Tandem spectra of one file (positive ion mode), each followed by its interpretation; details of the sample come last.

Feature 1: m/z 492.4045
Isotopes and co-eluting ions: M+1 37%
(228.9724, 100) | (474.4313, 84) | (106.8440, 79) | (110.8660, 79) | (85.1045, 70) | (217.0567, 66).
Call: Best ion formula, uncertain: C30H54NO4+. A better scan would help confirm this. Much of the strong signal is not assigned to this ion. tR 342 s. Energy setting: 23.

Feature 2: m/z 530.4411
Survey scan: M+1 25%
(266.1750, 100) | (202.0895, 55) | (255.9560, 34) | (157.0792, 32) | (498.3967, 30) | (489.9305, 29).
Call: The ion is C30H60NO6+. A better scan would help confirm this. Much of the strong signal is not assigned to this ion. tR 342 s. Energy setting: 23.

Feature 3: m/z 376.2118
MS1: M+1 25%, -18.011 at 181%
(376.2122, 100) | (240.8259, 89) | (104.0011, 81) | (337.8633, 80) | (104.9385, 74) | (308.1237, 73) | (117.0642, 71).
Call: Best ion formula, uncertain: C21H30NO5+. Another ion of the same compound would help confirm this. tR 343 s. Energy setting: 23.

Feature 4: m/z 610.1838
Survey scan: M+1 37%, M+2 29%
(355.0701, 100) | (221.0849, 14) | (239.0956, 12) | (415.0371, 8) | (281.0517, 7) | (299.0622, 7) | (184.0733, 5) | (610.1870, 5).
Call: Reads as siloxane background ion. tR 344 s. Energy setting: 23.

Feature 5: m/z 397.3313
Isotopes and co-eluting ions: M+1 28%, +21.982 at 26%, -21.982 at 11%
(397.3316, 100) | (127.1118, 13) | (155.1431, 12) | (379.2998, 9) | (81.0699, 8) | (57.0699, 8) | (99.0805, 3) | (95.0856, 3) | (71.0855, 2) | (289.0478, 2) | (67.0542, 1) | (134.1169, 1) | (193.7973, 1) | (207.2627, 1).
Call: Peaks explained: 155.1431 C10H19O+, 127.1118 C8H15O+, 81.0699 C6H9+, 57.0699 C4H9+. The ion is C24H45O4+. tR 345 s. Energy setting: 23.
Candidates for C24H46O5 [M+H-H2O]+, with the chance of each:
[2-(hydroxymethyl)-2-(octanoyloxymethyl)butyl] decanoate, CCCCCCCCCC(=O)OCC(CC)(CO)COC(=O)CCCCCCC: 0.18
not listed: 0.82

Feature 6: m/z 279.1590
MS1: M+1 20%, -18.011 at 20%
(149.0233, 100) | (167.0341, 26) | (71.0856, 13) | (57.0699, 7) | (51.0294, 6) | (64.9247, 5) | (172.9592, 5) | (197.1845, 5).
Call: Fragments: 167.0341 C8H7O4+, 149.0233 C8H5O3+, 71.0856 C5H11+, 57.0699 C4H9+. [M+H]+ of C16H22O4; a weak lead is MEHP, CCCCC(CC)COC(=O)c1ccccc1C(=O)O or something close to it. Likely class: Benzene and substituted derivatives. tR 345 s. Energy setting: 23.
Candidates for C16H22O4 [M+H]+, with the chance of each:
MEHP, CCCCC(CC)COC(=O)c1ccccc1C(=O)O: 0.33
Octyl hydrogen phthalate, CCCCCCCCOC(=O)c1ccccc1C(=O)O: 0.04
not listed: 0.63

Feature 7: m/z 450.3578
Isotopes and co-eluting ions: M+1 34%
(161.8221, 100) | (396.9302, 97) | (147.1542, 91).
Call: Best ion formula, uncertain: C27H48NO4+. A better scan would help confirm this. Much of the strong signal is not assigned to this ion. tR 345 s. Energy setting: 23.

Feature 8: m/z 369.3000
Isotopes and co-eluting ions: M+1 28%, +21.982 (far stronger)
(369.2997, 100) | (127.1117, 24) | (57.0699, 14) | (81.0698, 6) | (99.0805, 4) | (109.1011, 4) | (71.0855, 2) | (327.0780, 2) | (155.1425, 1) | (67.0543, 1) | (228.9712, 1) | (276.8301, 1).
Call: Best ion formula, uncertain: C22H41O4+. tR 346 s. Energy setting: 23.

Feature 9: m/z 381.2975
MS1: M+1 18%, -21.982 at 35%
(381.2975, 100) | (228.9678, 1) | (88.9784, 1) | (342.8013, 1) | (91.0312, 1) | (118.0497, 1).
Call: Best ion formula, uncertain: C21H42NaO4+. Another ion of the same compound would help confirm this. tR 347 s. Energy setting: 23.

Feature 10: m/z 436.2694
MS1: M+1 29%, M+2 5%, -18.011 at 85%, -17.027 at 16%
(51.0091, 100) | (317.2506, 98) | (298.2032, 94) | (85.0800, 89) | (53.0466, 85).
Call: Best ion formula, uncertain: C24H38NO6+. Another ion of the same compound would help confirm this. tR 348 s. Energy setting: 23.

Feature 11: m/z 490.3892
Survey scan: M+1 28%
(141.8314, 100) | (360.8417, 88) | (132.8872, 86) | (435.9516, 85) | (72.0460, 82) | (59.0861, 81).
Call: Best ion formula, uncertain: C30H52NO4+. tR 348 s. Energy setting: 23.

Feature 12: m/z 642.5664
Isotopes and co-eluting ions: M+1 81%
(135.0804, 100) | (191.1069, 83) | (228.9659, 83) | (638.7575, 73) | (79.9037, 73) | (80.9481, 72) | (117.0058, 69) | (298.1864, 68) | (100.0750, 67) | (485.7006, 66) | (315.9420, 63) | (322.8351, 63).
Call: Best ion formula, uncertain: C38H76NO6+. A better scan would help confirm this. Much of the strong signal is not assigned to this ion. tR 349 s. Energy setting: 23.

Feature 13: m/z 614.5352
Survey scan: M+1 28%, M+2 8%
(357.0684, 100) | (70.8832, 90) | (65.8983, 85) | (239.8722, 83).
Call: Best ion formula, uncertain: C36H72NO6+. A better scan would help confirm this. Much of the strong signal is not assigned to this ion. tR 349 s. Energy setting: 23.

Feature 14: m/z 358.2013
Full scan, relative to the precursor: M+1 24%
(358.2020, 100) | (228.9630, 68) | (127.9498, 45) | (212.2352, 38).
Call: Best ion formula, uncertain: C21H28NO4+. A better scan would help confirm this. tR 351 s. Energy setting: 23.

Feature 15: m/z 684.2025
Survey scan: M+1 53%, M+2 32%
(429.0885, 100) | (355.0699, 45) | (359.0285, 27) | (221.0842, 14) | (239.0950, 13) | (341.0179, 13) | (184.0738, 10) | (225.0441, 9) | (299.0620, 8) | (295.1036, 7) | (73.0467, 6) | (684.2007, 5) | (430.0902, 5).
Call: Reads as siloxane background ion. tR 351 s. Energy setting: 23.

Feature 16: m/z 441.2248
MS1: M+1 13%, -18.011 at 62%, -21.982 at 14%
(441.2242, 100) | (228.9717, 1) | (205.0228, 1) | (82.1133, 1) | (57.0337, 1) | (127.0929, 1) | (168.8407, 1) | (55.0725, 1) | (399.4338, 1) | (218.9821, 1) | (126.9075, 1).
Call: Best ion formula, uncertain: C24H34NaO6+. A better scan would help confirm this. tR 352 s. Energy setting: 23.

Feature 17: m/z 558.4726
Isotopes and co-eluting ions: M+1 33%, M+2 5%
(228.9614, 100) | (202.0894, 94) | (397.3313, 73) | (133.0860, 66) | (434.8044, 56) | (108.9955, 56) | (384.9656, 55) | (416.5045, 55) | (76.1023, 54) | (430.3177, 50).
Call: The ion is C32H64NO6+. A better scan would help confirm this. Much of the strong signal is not assigned to this ion. tR 353 s. Energy setting: 23.

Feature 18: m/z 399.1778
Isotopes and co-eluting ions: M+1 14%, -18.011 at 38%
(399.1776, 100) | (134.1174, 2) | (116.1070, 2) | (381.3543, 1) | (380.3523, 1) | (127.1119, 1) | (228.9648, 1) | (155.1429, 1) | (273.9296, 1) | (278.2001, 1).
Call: Not annotated. tR 353 s. Energy setting: 23.

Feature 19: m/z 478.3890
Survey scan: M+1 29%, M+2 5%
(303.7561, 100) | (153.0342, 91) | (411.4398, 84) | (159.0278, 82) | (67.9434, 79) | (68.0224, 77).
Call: Best ion formula, uncertain: C29H52NO4+. A better scan would help confirm this. Much of the strong signal is not assigned to this ion. tR 353 s. Energy setting: 23.

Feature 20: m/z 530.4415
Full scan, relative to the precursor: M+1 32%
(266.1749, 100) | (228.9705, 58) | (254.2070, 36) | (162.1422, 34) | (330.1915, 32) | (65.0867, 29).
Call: Best ion formula, uncertain: C30H60NO6+. A better scan would help confirm this. Much of the strong signal is not assigned to this ion. tR 353 s. Energy setting: 23.

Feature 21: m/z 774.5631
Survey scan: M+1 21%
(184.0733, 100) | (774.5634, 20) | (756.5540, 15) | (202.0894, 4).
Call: Fragments: 756.5540 C42H79NO8P+, 184.0733 C5H15NO4P+. Probably PC 34:2;O, C42H80NO9P, as [M+H]+. tR 355 s. Energy setting: 23.

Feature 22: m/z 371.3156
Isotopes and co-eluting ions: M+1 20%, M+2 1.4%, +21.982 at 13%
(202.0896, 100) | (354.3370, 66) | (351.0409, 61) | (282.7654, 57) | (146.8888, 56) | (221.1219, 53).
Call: Best ion formula, uncertain: C22H43O4+. A better scan would help confirm this. Much of the strong signal is not assigned to this ion. tR 355 s. Energy setting: 23.

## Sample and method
Organism: Homo sapiens
MS platform: Thermo Orbitrap Exploris 240
Strain: HFF-hTERT fibroblasts
Treatment: mock infection
Time: 48 hours post infection
Material: cultured fibroblast cells
Run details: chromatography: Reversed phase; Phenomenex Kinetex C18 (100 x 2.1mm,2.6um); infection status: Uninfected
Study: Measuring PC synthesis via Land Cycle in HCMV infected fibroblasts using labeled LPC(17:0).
